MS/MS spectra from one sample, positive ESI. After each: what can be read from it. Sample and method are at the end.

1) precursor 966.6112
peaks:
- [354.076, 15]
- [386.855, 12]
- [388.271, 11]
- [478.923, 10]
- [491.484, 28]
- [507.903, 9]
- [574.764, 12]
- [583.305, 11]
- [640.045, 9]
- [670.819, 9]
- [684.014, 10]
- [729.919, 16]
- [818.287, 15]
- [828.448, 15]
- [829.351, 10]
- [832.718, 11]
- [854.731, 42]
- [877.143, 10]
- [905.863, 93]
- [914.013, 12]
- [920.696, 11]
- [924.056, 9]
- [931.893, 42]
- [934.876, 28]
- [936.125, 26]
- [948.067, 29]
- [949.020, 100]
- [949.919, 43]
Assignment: Best ion formula, uncertain: C56H90NO8P2+. Another ion of the same compound would help confirm this. Much of the strong signal is not assigned to this ion. Retention time: 1225 s.

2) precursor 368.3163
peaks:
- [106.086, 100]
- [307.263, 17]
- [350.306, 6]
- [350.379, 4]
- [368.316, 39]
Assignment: Tentatively the lipid FA 18:2 amide of diethanolamine (C22H41NO3, [M+H]+). Retention time: 1238 s.
Peak assignments: m/z 368.316 C22H42NO3+ precursor; m/z 350.306 C22H40NO2+ loss of H2O; m/z 307.263 C20H35O2+ loss of C2H7NO; m/z 106.086 C4H12NO2+

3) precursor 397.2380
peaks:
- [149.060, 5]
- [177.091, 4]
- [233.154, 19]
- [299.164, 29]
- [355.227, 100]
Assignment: Mass differences fit C2H2O to 355.227. Formula candidates: C25H33O4+ (score 0.41, explains 95%). Retention time: 1239 s.

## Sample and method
Organism: Homo sapiens
Mass spectrometer: LTQ Orbitrap Velos
Study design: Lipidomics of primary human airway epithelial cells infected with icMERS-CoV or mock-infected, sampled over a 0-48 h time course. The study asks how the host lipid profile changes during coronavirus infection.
Sample metadata: material: primary human airway epithelial cells; time: 12 h; treatment: icMERS-CoV infection; method: lipidomics LC-MS/MS positive mode, HSS T3 column, LTQ Orbitrap Velos
Project: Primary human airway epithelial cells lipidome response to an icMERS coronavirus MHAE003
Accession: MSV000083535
